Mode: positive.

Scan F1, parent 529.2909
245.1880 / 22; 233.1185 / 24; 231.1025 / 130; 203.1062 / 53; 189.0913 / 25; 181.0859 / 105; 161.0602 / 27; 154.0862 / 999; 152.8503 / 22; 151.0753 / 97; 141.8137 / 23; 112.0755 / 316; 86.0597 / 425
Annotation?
Low-mass fragments fit 154.0862 C8H12NO2+, 151.0753 C9H11O2+, 112.0755 C6H10NO+, 86.0597 C4H8NO+. It comes off at 9.8 min.

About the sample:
Sample origin: Piper
MS platform: Orbitrap ID-X
Preparation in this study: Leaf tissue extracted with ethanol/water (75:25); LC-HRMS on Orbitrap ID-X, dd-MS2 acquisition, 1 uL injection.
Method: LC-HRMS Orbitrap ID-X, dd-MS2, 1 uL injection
Material: leaf
Extract: ethanol/water 75:25
Data set: Piper Plants LC-HRMS Screening
